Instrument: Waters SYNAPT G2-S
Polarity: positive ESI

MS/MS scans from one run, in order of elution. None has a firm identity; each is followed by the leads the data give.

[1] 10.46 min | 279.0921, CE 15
129.0708 | 54
133.0206 | 47
171.0350 | 61
173.0520 | 121
183.0332 | 45
183.1499 | 66
201.0460 | 999 (C12H10OP+ loss of C6H6)
202.0458 | 38
202.0507 | 35
206.1538 | 83
248.9878 | 66
248.9962 | 33
262.1800 | 44
279.0929 | 425 (C18H16OP+ (precursor))
What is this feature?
[M+H]+ of C18H15OP; best candidate, uncertain: Triphenylphosphine oxide, O=P(c1ccccc1)(c1ccccc1)c1ccccc1. Estimated probability 0.62. The spectrum may be mixed.
Possible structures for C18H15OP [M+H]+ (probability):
  62% Triphenylphosphine oxide, O=P(c1ccccc1)(c1ccccc1)c1ccccc1
  38% other

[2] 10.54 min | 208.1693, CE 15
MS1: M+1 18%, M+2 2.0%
105.0700 | 46 (C8H9+ loss of C5H13NO)
105.8744 | 42
106.0645 | 50 (C7H8N+ loss of C6H14O)
107.0811 | 29
108.0825 | 42
110.0634 | 29
110.0984 | 28
122.0573 | 33
136.0761 | 74 (C8H10NO+ loss of C5H12)
148.0753 | 109
149.0822 | 45
150.1026 | 45
151.0956 | 68
154.1411 | 27
155.1273 | 29
159.0947 | 36
162.0919 | 165
162.1321 | 33
165.1043 | 58
166.1109 | 32
166.1403 | 43
167.1183 | 39
176.1051 | 87
176.1100 | 55
177.1129 | 92
178.1235 | 353 (C11H16NO+ loss of C2H6)
179.1162 | 30
181.1709 | 35
192.0834 | 28
192.1381 | 769 (C12H18NO+ loss of CH4)
193.1452 | 899 (C12H19NO+•)
193.1667 | 56
193.2305 | 36
194.1404 | 53
194.1465 | 69
208.1693 | 999 (C13H22NO+ (precursor))
What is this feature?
Likely formula C13H21NO ([M+H]+, ion C13H22NO+). A better scan would help confirm this. Estimated probability 0.76.

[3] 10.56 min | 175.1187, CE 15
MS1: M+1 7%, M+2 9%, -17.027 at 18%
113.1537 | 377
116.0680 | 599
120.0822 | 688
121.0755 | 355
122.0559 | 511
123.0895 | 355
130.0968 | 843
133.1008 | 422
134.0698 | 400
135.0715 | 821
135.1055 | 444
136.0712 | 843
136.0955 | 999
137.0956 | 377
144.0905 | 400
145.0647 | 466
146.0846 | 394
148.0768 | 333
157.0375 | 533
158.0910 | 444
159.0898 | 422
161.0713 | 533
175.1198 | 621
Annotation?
Best ion formula, uncertain: C6H15N4O2+. A better scan would help confirm this. Much of the strong signal is not assigned to this ion.

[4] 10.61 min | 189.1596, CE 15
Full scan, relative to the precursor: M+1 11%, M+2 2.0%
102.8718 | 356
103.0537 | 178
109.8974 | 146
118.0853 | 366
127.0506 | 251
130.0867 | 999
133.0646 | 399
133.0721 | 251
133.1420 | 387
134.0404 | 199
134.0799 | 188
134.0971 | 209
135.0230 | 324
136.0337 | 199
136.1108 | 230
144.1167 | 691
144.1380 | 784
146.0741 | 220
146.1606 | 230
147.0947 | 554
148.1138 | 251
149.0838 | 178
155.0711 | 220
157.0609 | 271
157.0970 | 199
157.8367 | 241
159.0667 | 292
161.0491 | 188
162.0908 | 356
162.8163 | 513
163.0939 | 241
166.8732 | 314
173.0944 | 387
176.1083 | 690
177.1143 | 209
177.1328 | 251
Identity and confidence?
Best ion formula, uncertain: C9H21N2O2+. A better scan would help confirm this. Much of the strong signal is not assigned to this ion.

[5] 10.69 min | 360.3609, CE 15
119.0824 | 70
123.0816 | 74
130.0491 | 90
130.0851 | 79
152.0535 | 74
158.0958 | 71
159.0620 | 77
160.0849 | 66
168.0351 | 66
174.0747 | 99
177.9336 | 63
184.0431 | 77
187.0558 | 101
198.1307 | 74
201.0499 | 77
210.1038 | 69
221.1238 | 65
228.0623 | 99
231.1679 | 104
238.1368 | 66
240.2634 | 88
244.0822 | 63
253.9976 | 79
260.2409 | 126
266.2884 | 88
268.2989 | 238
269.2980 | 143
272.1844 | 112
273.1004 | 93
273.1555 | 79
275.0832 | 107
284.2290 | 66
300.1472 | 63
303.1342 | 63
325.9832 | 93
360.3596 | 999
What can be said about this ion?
Neutral losses: C3H9NO2 to 269.2980. Low-mass fragments fit 158.0958 C11H12N+, 130.0491 C5H8NO3+.

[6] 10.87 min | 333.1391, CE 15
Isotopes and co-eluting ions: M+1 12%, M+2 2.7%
111.0916 | 137 (C6H11N2+)
112.0505 | 73 (C4H6N3O+)
112.0750 | 228 (C6H10NO+)
112.0869 | 194 (C5H10N3+)
113.0707 | 244 (C5H9N2O+)
114.0549 | 292 (C5H8NO2+)
114.0917 | 107 (C6H12NO+)
115.0864 | 825 (C5H11N2O+)
116.0705 | 555 (C5H10NO2+)
116.0899 | 76
119.0843 | 92
123.0544 | 65 (C6H7N2O+)
142.0500 | 77 (C6H8NO3+ loss of C6H13N3O4)
154.0861 | 83 (C8H12NO2+ loss of C4H9N3O5)
157.0975 | 243 (C7H13N2O2+ loss of C5H8N2O5)
158.0802 | 600
158.0916 | 216 (C6H12N3O2+ loss of C6H9NO5)
158.1008 | 96
158.9505 | 137
159.0754 | 335 (C6H11N2O3+ loss of C6H10N2O4)
164.0783 | 183
164.0842 | 216
175.1080 | 101 (C7H15N2O3+ loss of C5H6N2O4)
184.9688 | 397
200.1047 | 162
210.0804 | 81
210.0882 | 157 (C9H12N3O3+ loss of C3H9NO4)
228.0955 | 121
240.2677 | 999
241.2671 | 95
241.2727 | 126
246.1017 | 94
246.1102 | 127
274.1025 | 71 (C10H16N3O6+ loss of C2H5NO)
315.1291 | 98 (C12H19N4O6+ loss of H2O)
333.1412 | 822 (C12H21N4O7+ (precursor))
Identity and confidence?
Likely formula C12H20N4O7 ([M+H]+, ion C12H21N4O7+). Likely class: Carboxylic acids and derivatives. Estimated probability 0.94.
Possible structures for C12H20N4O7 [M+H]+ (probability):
  22% CC(=O)NC(CCCNC(=N)NC(CC(=O)O)C(=O)O)C(=O)O (in silico)
  78% other

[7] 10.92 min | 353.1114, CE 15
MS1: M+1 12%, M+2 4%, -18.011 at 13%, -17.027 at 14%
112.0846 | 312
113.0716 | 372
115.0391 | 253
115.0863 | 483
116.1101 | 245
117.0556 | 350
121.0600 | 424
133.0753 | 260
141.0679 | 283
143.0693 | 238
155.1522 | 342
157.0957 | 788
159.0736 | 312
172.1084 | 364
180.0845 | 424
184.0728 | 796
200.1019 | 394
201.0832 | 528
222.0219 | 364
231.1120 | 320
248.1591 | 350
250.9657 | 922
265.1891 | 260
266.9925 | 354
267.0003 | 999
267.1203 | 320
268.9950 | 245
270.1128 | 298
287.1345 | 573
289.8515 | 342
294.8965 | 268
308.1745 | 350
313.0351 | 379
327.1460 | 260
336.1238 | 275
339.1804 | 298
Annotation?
Low-mass fragments fit 133.0753 C8H9N2+, 115.0863 C5H11N2O+, 115.0391 C5H7O3+, 113.0716 C5H9N2O+.

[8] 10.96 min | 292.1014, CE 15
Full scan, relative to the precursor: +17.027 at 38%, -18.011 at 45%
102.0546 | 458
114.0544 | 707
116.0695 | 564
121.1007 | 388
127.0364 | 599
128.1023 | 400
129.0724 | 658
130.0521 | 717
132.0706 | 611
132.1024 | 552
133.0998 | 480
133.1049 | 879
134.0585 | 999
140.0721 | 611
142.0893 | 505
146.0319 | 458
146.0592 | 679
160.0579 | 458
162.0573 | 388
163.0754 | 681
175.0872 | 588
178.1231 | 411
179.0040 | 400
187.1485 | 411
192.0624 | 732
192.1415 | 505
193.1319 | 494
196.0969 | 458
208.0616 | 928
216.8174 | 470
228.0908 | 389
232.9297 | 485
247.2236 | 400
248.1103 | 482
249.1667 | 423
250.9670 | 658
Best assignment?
The ion is C11H18NO8+. A better scan would help confirm this. Much of the strong signal is not assigned to this ion.

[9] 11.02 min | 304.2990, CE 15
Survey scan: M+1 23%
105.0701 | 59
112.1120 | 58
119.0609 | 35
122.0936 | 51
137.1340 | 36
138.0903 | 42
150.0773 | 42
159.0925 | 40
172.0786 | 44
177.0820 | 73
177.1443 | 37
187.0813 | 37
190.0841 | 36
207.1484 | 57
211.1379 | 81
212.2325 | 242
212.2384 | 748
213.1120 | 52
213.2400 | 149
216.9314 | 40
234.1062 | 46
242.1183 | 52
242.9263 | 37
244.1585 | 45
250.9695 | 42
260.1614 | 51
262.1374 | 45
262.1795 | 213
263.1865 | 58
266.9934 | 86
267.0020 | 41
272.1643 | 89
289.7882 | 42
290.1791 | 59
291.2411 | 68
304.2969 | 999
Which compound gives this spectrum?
Low-mass fragments fit 112.1120 C7H14N+, 105.0701 C8H9+.

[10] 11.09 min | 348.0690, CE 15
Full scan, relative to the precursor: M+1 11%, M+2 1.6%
119.0348 | 79
136.0617 | 999 (C5H6N5+)
137.0648 | 56
Annotation?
[M+H]+ of C10H14N5O7P; probably adenosine 5'-monophosphate, Nc1ncnc2c1ncn2C1OC(COP(=O)(O)O)C(O)C1O or a near isomer. Estimated probability 0.84.
Possible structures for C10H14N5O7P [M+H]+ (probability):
  30% adenosine 5'-monophosphate, Nc1ncnc2c1ncn2C1OC(COP(=O)(O)O)C(O)C1O
  5% 3'-AMP, Nc1ncnc2c1ncn2C1OC(CO)C(OP(=O)(O)O)C1O
  4% 2'-Adenylic acid, Nc1ncnc2c1ncn2C1OC(CO)C(O)C1OP(=O)(O)O
  61% other

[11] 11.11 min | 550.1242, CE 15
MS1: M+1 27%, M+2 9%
108.0453 | 235 (C6H6NO+)
112.0211 | 92 (C5H6NS+)
112.0400 | 51 (C5H6NO2+)
113.0347 | 49 (C4H5N2O2+)
114.0368 | 91 (C5H8NS+)
116.0150 | 50
130.0513 | 155
131.0451 | 154 (C4H7N2O3+)
131.9904 | 50
136.0392 | 345 (C7H6NO2+)
140.0158 | 406 (C6H6NOS+)
142.0298 | 149 (C4H6N4S+•)
142.0342 | 142 (C2H8NO6+)
153.0673 | 50
154.0679 | 63 (C8H12NS+)
155.0795 | 82
169.0430 | 81 (C7H9N2OS+)
170.0276 | 111 (C7H8NO2S+)
171.9906 | 48 (C2H6NO6S+)
177.0339 | 337
181.0580 | 153 (C4H13N4S2+)
185.0372 | 296 (C7H9N2O2S+)
215.0493 | 249
216.0457 | 50 (C3H10N3O8+)
231.0440 | 999
232.0444 | 107
233.0378 | 86
235.0214 | 72
243.0408 | 212
244.0461 | 58
245.0568 | 75
288.0673 | 78
421.0818 | 319 (C17H17N4O7S+ loss of C2H11NO3S)
422.0841 | 58
475.0832 | 95 (C18H23N2O9S2+ loss of CH5N3O)
484.8443 | 49
What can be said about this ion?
Likely formula C19H27N5O10S2 ([M+H]+, ion C19H28N5O10S2+). Likely class: Carboxylic acids and derivatives. A better scan would help confirm this. Estimated probability 0.75.

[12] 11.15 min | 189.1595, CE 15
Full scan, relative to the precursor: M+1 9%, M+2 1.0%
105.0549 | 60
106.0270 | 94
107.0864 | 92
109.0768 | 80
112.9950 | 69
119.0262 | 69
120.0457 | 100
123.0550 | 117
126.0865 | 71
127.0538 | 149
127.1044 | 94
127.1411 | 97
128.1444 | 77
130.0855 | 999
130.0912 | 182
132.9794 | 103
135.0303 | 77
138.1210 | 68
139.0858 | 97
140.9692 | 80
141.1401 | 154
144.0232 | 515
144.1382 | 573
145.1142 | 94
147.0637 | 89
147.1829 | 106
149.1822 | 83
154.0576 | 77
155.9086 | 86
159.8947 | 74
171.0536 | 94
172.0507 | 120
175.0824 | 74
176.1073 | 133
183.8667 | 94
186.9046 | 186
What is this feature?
Best ion formula, uncertain: C9H21N2O2+.

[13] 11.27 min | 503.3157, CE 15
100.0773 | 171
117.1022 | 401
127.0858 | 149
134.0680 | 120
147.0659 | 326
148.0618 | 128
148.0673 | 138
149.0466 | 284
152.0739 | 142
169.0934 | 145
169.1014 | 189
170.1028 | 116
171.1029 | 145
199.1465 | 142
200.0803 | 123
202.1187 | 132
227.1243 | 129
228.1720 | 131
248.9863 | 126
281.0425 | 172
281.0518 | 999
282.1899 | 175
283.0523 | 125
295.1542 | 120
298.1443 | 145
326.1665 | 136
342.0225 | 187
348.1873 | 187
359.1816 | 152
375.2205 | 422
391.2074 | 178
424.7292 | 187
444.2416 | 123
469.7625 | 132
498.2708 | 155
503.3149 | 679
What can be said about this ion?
Low-mass fragments fit 170.1028 C6H12N5O+, 169.1014 C13H13+, 148.0618 C6H6N5+, 117.1022 C5H13N2O+.

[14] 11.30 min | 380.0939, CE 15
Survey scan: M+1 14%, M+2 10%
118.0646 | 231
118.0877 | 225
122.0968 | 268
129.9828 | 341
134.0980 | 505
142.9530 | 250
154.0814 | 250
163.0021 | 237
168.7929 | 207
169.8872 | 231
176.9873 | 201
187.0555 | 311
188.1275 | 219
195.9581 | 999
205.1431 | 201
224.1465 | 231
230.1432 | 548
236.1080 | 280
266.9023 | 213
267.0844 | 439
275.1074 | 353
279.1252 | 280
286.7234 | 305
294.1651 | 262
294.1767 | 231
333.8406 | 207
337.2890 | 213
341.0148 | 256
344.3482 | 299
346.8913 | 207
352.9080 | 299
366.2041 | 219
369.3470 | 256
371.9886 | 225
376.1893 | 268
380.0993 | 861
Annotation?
Low-mass fragments fit 122.0968 C8H12N+, 118.0646 C8H8N+.

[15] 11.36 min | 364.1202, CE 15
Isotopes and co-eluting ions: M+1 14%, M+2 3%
107.0518 | 94
108.9248 | 84
111.0444 | 116 (C6H7O2+)
112.0883 | 100
124.0357 | 336
125.0437 | 86 (C3H9O5+)
143.0318 | 999 (C4H8NaO4+)
145.1011 | 97 (C11H13+)
146.0609 | 67 (C9H8NO+)
147.1141 | 70
152.0544 | 116 (C4H10NO5+)
152.0615 | 93
158.0622 | 90
159.1721 | 94
196.0970 | 107 (C10H14NO3+ loss of C2H9NaO7)
202.7810 | 126
204.7849 | 110
211.1462 | 168
226.1010 | 71
233.1451 | 84
244.0768 | 369
245.0874 | 91 (C7H17O9+ loss of C5H6NNaO)
256.1269 | 81
282.9024 | 103
294.2147 | 91
299.2056 | 74
304.6667 | 68
306.1463 | 94
307.3171 | 168
321.1866 | 103
323.2480 | 84
324.1648 | 110
336.2209 | 84
339.0705 | 84
343.0801 | 113
364.1239 | 730 (C12H23NNaO10+ (precursor))
What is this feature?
Likely formula C12H23NO10 ([M+Na]+, ion C12H23NNaO10+). A better scan would help confirm this. Estimated probability 0.93.

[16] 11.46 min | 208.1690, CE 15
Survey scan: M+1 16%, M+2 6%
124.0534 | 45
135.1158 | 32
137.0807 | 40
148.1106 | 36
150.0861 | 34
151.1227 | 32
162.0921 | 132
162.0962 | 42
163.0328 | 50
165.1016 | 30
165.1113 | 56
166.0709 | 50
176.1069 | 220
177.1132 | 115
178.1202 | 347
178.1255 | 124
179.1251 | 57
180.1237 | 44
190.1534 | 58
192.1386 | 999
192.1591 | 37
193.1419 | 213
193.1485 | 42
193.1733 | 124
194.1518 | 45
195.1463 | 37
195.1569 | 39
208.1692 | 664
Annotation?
Best ion formula, uncertain: C13H22NO+. A better scan would help confirm this.
